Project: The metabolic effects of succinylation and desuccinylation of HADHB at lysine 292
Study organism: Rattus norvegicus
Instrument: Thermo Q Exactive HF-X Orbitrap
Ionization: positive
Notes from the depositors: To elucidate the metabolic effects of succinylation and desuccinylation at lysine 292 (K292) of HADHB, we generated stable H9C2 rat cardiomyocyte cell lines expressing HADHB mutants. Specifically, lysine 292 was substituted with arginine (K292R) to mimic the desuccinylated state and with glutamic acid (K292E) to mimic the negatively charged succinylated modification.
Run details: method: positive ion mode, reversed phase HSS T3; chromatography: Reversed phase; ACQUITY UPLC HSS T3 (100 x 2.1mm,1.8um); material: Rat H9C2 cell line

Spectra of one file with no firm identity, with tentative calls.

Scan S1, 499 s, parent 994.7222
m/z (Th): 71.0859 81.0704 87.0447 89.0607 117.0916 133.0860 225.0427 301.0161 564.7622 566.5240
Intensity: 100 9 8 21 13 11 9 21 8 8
Fragments with one fitting formula: 133.0860 C6H13O3+, 117.0916 C6H13O2+, 87.0447 C4H7O2+, 81.0704 C6H9+, 71.0859 C5H11+. No confident formula. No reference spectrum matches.

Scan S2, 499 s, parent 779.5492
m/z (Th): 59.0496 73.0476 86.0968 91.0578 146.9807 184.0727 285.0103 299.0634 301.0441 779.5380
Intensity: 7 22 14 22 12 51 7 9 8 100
Fragments with one fitting formula: 86.0968 C5H12N+, 59.0496 C3H7O+. No confident formula. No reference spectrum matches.

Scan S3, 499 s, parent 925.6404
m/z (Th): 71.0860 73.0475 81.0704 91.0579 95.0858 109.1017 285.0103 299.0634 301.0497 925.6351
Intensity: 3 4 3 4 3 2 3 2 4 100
Likely siloxane background ion.

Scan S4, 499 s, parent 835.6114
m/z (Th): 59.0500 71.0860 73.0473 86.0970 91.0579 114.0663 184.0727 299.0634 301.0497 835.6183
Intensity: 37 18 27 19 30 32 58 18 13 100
Fragments with one fitting formula: 114.0663 C4H8N3O+, 86.0970 C5H12N+, 71.0860 C5H11+, 59.0500 C3H7O+. No confident formula. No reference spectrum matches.

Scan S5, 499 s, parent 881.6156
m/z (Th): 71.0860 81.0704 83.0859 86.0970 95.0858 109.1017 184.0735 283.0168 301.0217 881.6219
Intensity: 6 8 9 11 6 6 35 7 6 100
Fragments with one fitting formula: 109.1017 C8H13+, 95.0858 C7H11+, 86.0970 C5H12N+, 83.0859 C6H11+, 81.0704 C6H9+, 71.0860 C5H11+. No confident formula. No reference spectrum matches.

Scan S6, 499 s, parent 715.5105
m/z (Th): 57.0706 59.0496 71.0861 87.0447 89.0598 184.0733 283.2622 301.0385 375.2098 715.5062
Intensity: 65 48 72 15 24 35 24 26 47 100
Fragments with one fitting formula: 89.0598 C4H9O2+, 87.0447 C4H7O2+, 71.0861 C5H11+, 59.0496 C3H7O+, 57.0706 C4H9+. Tentative formulas, best first: C38H71N2O10+, score 0.14. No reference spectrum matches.

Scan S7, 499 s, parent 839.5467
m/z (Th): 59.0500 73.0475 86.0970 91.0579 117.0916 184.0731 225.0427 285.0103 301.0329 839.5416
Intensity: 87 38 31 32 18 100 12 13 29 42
Fragments with one fitting formula: 117.0916 C6H13O2+, 86.0970 C5H12N+. No confident formula. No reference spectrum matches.

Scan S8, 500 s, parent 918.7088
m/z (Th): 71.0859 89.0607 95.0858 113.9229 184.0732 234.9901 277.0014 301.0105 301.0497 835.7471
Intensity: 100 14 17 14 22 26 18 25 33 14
Fragments with one fitting formula: 95.0858 C7H11+, 71.0859 C5H11+. No confident formula. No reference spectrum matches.

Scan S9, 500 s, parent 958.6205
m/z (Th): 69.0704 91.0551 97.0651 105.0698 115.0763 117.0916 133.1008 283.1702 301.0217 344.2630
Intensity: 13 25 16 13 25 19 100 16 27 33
Fragments with one fitting formula: 133.1008 C10H13+, 117.0916 C6H13O2+, 105.0698 C8H9+, 97.0651 C6H9O+, 91.0551 C7H7+, 69.0704 C5H9+. No confident formula. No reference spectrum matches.

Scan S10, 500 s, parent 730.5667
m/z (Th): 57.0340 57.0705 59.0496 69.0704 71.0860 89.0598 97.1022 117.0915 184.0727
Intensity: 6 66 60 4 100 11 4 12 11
ion: [C3H5O+] [C4H9+] [C3H7O+] [C5H9+] [C5H11+] [C4H9O2+] [C7H13+] [C6H13O2+] [C9H12O4+•]
Likely formula C37H76O12 ([M+NH4]+, ion C37H80NO12+). Likely class: Organooxygen compounds.
Structure candidates for C37H76O12 [M+NH4]+, most likely first: CCCCCCCCOCC(C)OCC(C)OCC(C)OCC(C)OCC(C)OCC(C)OCC(C)OCCOCCOCCOCCO (in silico), p=13%; other, p=87%

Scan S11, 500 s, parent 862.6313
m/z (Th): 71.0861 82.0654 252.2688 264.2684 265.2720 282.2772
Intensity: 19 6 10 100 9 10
Fragments with one fitting formula: 82.0654 C5H8N+, 71.0861 C5H11+. No confident formula. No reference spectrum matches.

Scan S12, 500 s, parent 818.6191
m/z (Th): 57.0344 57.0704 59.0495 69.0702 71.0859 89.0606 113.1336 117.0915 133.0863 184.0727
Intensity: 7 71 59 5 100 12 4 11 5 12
Fragments with one fitting formula: 117.0915 C6H13O2+, 71.0859 C5H11+, 59.0495 C3H7O+, 57.0704 C4H9+. No confident formula. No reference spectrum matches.

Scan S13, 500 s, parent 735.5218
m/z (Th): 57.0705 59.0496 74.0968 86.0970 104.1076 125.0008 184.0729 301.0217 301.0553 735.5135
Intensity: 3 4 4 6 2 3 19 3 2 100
Fragments with one fitting formula: 104.1076 C5H14NO+, 86.0970 C5H12N+, 74.0968 C4H12N+, 59.0496 C3H7O+, 57.0705 C4H9+. No confident formula. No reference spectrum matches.

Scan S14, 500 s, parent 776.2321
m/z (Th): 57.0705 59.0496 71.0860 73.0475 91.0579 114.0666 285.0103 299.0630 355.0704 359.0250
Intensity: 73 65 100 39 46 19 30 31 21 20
Likely siloxane background ion.

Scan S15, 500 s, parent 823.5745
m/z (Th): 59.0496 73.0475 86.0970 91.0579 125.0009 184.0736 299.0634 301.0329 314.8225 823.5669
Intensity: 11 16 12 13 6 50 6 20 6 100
Fragments with one fitting formula: 86.0970 C5H12N+, 59.0496 C3H7O+. No confident formula. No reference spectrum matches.

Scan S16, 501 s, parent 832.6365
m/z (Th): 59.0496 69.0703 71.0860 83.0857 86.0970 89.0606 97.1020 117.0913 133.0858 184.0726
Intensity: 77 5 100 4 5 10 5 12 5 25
Fragments with one fitting formula: 117.0913 C6H13O2+, 97.1020 C7H13+, 89.0606 C4H9O2+, 86.0970 C5H12N+, 71.0860 C5H11+, 69.0703 C5H9+, 59.0496 C3H7O+. No confident formula. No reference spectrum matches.

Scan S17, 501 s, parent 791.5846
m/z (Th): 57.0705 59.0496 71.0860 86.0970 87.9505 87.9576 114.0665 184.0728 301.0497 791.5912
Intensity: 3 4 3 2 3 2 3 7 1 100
Fragments with one fitting formula: 86.0970 C5H12N+, 71.0860 C5H11+, 59.0496 C3H7O+, 57.0705 C4H9+. No confident formula. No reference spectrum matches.

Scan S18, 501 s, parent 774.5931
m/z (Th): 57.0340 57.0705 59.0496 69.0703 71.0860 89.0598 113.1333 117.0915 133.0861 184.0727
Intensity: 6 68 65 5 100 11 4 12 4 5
Fragments with one fitting formula: 117.0915 C6H13O2+, 89.0598 C4H9O2+, 71.0860 C5H11+, 59.0496 C3H7O+, 57.0705 C4H9+, 57.0340 C3H5O+. No confident formula. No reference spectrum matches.

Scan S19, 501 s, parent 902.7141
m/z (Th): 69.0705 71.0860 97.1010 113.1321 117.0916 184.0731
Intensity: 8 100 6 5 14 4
Fragments with one fitting formula: 117.0916 C6H13O2+, 113.1321 C8H17+, 97.1010 C7H13+, 71.0860 C5H11+, 69.0705 C5H9+. No confident formula. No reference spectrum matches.

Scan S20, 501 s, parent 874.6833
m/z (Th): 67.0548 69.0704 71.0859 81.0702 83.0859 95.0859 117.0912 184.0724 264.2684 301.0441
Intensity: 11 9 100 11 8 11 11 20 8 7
Fragments with one fitting formula: 117.0912 C6H13O2+, 95.0859 C7H11+, 83.0859 C6H11+, 81.0702 C6H9+, 71.0859 C5H11+, 69.0704 C5H9+, 67.0548 C5H7+. No confident formula. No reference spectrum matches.

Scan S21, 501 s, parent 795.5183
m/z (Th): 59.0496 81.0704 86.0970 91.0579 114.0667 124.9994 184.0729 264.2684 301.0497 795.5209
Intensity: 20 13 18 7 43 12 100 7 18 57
Fragments with one fitting formula: 86.0970 C5H12N+, 81.0704 C6H9+, 59.0496 C3H7O+. No confident formula. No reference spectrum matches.

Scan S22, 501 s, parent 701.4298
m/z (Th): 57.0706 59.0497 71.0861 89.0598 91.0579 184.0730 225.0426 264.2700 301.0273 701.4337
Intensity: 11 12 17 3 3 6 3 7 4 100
Fragments with one fitting formula: 89.0598 C4H9O2+, 71.0861 C5H11+, 59.0497 C3H7O+, 57.0706 C4H9+. No confident formula. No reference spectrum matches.

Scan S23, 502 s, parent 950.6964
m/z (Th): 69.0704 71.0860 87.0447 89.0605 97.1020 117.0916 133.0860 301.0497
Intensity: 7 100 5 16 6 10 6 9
Fragments with one fitting formula: 133.0860 C6H13O3+, 117.0916 C6H13O2+, 97.1020 C7H13+, 89.0605 C4H9O2+, 71.0860 C5H11+, 69.0704 C5H9+. No confident formula. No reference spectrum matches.

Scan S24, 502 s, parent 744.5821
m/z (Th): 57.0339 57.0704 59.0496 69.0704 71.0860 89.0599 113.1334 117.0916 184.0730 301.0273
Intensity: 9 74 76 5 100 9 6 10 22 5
ion: [C3H5O+] [C4H9+] [C3H7O+] [C5H9+] [C5H11+] [C4H9O2+] [C8H17+] [C6H13O2+] [C9H12O4+•] -
Tentative composition C38H82NO12+.

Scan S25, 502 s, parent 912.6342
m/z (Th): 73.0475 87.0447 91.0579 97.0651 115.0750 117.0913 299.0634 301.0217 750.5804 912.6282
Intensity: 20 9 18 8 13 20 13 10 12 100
Neutral losses: C6H10O5 to 750.5804. Fragments with one fitting formula: 117.0913 C6H13O2+, 97.0651 C6H9O+, 87.0447 C4H7O2+. No confident formula. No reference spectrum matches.

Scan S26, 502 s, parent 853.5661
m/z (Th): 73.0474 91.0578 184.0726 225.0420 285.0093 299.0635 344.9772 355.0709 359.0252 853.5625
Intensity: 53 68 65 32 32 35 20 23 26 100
Likely siloxane background ion.

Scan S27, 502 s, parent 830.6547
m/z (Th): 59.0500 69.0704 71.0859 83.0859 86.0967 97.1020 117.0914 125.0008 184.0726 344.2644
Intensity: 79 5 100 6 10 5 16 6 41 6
Fragments with one fitting formula: 117.0914 C6H13O2+, 86.0967 C5H12N+, 83.0859 C6H11+, 71.0859 C5H11+, 69.0704 C5H9+, 59.0500 C3H7O+. No confident formula. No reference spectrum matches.

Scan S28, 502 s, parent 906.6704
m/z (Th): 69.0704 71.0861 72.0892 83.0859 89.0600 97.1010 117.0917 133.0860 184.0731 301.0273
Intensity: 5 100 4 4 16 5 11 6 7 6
ion: [C5H9+] [C5H11+] - [C6H11+] [C4H9O2+] [C7H13+] [C6H13O2+] [C6H13O3+] - -
Tentative composition C45H96NO16+.

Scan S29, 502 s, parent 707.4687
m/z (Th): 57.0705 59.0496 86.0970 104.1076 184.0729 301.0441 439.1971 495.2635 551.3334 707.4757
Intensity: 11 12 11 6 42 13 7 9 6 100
Fragments with one fitting formula: 104.1076 C5H14NO+, 86.0970 C5H12N+, 59.0496 C3H7O+, 57.0705 C4H9+. No confident formula. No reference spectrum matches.

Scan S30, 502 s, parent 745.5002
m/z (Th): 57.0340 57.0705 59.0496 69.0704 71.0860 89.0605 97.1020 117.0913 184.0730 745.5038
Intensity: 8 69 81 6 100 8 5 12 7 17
Tentative formulas, best first: C40H74O10P+, score 0.51. The first would be C40H73O10P as [M+H]+. Under C40H74O10P+: peaks explained: 117.0913 C6H13O2+, 97.1020 C7H13+, 71.0860 C5H11+, 69.0704 C5H9+, 59.0496 C3H7O+, 57.0705 C4H9+, 57.0340 C3H5O+. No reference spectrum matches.

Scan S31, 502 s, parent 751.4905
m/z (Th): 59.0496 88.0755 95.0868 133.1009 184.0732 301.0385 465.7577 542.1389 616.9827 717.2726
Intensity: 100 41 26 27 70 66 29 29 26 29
Fragments with one fitting formula: 133.1009 C10H13+, 88.0755 C4H10NO+, 59.0496 C3H7O+. No confident formula. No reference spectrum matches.

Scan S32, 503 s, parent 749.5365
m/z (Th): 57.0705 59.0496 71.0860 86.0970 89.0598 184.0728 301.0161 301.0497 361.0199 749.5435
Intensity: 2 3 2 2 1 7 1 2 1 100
Fragments with one fitting formula: 89.0598 C4H9O2+, 86.0970 C5H12N+, 71.0860 C5H11+, 59.0496 C3H7O+, 57.0705 C4H9+. No confident formula. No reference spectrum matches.

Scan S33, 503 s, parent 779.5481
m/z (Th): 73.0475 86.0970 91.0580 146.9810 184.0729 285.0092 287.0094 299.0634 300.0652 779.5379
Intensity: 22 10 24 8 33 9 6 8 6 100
Fragments with one fitting formula: 86.0970 C5H12N+. No confident formula. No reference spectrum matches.

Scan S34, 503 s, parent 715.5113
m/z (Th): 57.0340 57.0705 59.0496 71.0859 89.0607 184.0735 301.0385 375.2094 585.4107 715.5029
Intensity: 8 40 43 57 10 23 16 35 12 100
Fragments with one fitting formula: 71.0859 C5H11+, 59.0496 C3H7O+, 57.0705 C4H9+, 57.0340 C3H5O+. Tentative formulas, best first: C38H71N2O10+, score 0.09. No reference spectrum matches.
